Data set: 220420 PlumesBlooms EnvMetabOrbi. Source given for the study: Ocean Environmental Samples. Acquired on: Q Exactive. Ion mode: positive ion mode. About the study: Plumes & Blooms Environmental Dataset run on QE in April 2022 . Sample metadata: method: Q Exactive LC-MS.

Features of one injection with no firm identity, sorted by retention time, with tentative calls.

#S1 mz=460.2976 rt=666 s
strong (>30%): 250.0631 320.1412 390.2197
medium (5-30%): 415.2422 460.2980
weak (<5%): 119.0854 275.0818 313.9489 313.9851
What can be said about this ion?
Ranked ion formulas (unconfirmed): C27H43NO3P+ 0.22. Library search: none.

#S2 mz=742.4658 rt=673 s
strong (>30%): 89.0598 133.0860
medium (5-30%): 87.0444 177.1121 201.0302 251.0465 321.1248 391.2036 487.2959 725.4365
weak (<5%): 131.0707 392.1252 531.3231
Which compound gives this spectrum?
Small ions: 89.0598 C4H9O2+, 87.0444 C4H7O2+. Possible markers: 89.0598 (polyethylene glycol unit). No formula scored well. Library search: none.

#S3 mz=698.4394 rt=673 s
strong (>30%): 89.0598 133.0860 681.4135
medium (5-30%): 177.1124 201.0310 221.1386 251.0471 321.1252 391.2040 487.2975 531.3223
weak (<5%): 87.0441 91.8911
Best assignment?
Losses from the precursor: NH3 to 681.4135. Ranked ion formulas (unconfirmed): C37H65NO9P+ 0.89. If C37H65NO9P+: assigned ions: 681.4135 C37H62O9P+, 391.2040 C22H32O4P+, 321.1252 C17H22O4P+, 251.0471 C12H12O4P+, 201.0310 C8H10O4P+. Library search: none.

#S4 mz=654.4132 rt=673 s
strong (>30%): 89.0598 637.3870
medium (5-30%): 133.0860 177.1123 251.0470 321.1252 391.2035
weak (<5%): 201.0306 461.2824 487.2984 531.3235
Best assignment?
Losses from the precursor: NH3 to 637.3870. Small ions: 89.0598 C4H9O2+. Possible markers: 89.0598 (polyethylene glycol unit). No formula scored well. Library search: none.

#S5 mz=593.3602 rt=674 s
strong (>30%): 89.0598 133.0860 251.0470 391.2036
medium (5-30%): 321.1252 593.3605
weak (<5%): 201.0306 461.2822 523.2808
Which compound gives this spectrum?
Small ions: 89.0598 C4H9O2+. Possible markers: 89.0598 (polyethylene glycol unit). No formula scored well. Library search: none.

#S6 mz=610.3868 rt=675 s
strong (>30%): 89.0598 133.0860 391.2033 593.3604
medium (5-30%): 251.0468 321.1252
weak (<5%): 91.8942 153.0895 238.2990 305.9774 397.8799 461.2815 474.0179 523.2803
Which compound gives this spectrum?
Losses from the precursor: NH3 to 593.3604. Ranked ion formulas (unconfirmed): C33H57NO7P+ 0.85. If C33H57NO7P+: main product ions: 593.3604 C33H54O7P+, 391.2033 C22H32O4P+, 321.1252 C17H22O4P+, 251.0468 C12H12O4P+. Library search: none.

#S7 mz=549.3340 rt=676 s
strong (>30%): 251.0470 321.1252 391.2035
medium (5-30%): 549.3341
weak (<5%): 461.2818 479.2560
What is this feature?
Ranked ion formulas (unconfirmed): C31H50O6P+ 0.88. If right, neutral C31H49O6P, [M+H]+. If C31H50O6P+: peaks explained: 479.2560 C26H40O6P+, 391.2035 C22H32O4P+, 321.1252 C17H22O4P+, 251.0470 C12H12O4P+. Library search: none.

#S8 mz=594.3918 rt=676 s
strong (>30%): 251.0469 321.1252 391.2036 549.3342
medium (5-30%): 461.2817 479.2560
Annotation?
Losses from the precursor: C2H7N to 549.3342. Ranked ion formulas (unconfirmed): C33H57NO6P+ 0.71. If right, neutral C33H56NO6P, [M+H]+. If C33H57NO6P+: fragment formulas: 549.3342 C31H50O6P+, 479.2560 C26H40O6P+, 461.2817 C27H42O4P+, 391.2036 C22H32O4P+, 321.1252 C17H22O4P+, 251.0469 C12H12O4P+. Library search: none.

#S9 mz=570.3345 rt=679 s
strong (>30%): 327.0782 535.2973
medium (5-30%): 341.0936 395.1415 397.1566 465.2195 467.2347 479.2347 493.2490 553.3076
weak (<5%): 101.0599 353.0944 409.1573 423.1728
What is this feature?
Losses from the precursor: NH3 to 553.3076, H2O + NH3 to 535.2973. No formula scored well. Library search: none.

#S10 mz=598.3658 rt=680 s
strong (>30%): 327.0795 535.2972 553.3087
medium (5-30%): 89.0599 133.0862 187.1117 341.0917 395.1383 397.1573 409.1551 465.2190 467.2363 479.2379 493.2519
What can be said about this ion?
Losses from the precursor: C2H7N to 553.3087. Small ions: 89.0599 C4H9O2+. Possible markers: 89.0599 (polyethylene glycol unit). No formula scored well. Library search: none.

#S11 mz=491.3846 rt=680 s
strong (>30%): 105.0336 [C7H5O+] 187.1118 [C13H15O+] 228.1960 [C13H26NO2+]
medium (5-30%): 95.0857 [C7H11+] 97.1014 [C7H13+] 109.1014 [C8H13+] 151.1485 [C11H19+] 175.1482 [C13H19+] 193.1594 [C13H21O+] 211.1698 [C13H23O2+] 313.9878 314.0254
weak (<5%): 83.0855 [C6H11+] 133.1010
Which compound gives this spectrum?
Tentative composition C29H51N2O4+.

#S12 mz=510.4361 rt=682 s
strong (>30%): 89.0598 133.0861
medium (5-30%): 85.1014 [C6H13+] 97.1012 [C7H13+] 177.1124 283.1752 [C12H27O7+] 493.4113 [C27H57O7+ (NH3 lost)]
weak (<5%): 83.0858 [C6H11+] 87.0442 [C4H7O2+] 91.8926 111.1169 117.0910 239.1494 299.2934
Identity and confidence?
Tentatively CCCCCCCCCCCCCCCOCCOCCOCCOCCOCCOCCO or a related isomer (C27H56O7, [M+NH4]+).
Candidates for C27H56O7 [M+NH4]+, with the chance of each: CCCCCCCCCCCCCCCOCCOCCOCCOCCOCCOCCO 50%; something else 50%

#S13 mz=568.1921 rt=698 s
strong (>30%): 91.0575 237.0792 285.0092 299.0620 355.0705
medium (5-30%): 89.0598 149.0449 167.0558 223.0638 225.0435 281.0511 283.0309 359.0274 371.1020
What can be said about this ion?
Small ions: 149.0449 C5H9O5+, 89.0598 C4H9O2+. Possible markers: 89.0598 (polyethylene glycol unit). No formula scored well. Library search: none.

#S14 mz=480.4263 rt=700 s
strong (>30%): 89.0599 133.0861
medium (5-30%): 83.0859 [C6H11+] 85.1012 [C6H13+] 97.1014 [C7H13+] 103.0756 [C5H11O2+] 117.0909 [C6H13O2+] 177.1119 239.1493 [C10H23O6+] 313.9669 314.0108 314.0430 463.3982
weak (<5%): 115.1532
What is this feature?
Tentatively 2-[2-[2-[2-(2-hexadecoxyethoxy)ethoxy]ethoxy]ethoxy]ethanol, CCCCCCCCCCCCCCCCOCCOCCOCCOCCOCCO or a related isomer (C26H54O6, [M+NH4]+). Likely class: Organooxygen compounds.
Candidates for C26H54O6 [M+NH4]+, with the chance of each: 2-[2-[2-[2-(2-hexadecoxyethoxy)ethoxy]ethoxy]ethoxy]ethanol, CCCCCCCCCCCCCCCCOCCOCCOCCOCCOCCO 67%; something else 33%

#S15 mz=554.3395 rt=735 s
strong (>30%): 327.0784 [C18H16O4P+] 397.1566 [C23H26O4P+ (C10H23N lost)] 467.2350 [C28H36O4P+ (C5H13N lost)] 537.3130 [C33H46O4P+ (NH3 lost)]
Annotation?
Tentative composition C33H49NO4P+.
Candidates for C33H45O4P [M+NH4]+, with the chance of each: tris[4-(2-methylbutan-2-yl)phenyl] phosphate, CCC(C)(C)c1ccc(OP(=O)(Oc2ccc(C(C)(C)CC)cc2)Oc2ccc(C(C)(C)CC)cc2)cc1 46%; tris(4-pentylphenyl) phosphate, CCCCCc1ccc(OP(=O)(Oc2ccc(CCCCC)cc2)Oc2ccc(CCCCC)cc2)cc1 5%; something else 49%

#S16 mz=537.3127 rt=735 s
strong (>30%): 327.0783 [C18H16O4P+] 397.1566 [C23H26O4P+ (C10H20 lost)] 467.2350 [C28H36O4P+ (C5H10 lost)] 537.3130 [precursor]
Identity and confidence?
Likely formula C33H45O4P ([M+H]+, ion C33H46O4P+). Likely class: Organic phosphoric acids and derivatives.
Candidates for C33H45O4P [M+H]+, with the chance of each: tris[4-(2-methylbutan-2-yl)phenyl] phosphate, CCC(C)(C)c1ccc(OP(=O)(Oc2ccc(C(C)(C)CC)cc2)Oc2ccc(C(C)(C)CC)cc2)cc1 49%; tris[2-(2-methylbutan-2-yl)phenyl] phosphate, CCC(C)(C)c1ccccc1OP(=O)(Oc1ccccc1C(C)(C)CC)Oc1ccccc1C(C)(C)CC 3%; tris(4-pentan-3-ylphenyl) phosphate, CCC(CC)c1ccc(OP(=O)(Oc2ccc(C(CC)CC)cc2)Oc2ccc(C(CC)CC)cc2)cc1 3%; something else 45%

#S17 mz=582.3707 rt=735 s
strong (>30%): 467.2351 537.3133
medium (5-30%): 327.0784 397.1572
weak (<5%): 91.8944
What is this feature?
Losses from the precursor: C2H7N to 537.3133. Ranked ion formulas (unconfirmed): C35H53NO4P+ 0.21. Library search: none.

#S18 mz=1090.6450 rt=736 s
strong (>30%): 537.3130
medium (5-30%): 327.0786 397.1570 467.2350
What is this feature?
Tentative composition C66H94NO8P2+. This ion alone may not settle the call. Much of the strong signal is not assigned to this ion.

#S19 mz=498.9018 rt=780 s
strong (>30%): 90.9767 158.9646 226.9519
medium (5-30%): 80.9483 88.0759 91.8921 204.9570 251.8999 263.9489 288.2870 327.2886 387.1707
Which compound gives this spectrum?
Likely salt cluster ion: C7H3O10F6Na6+.
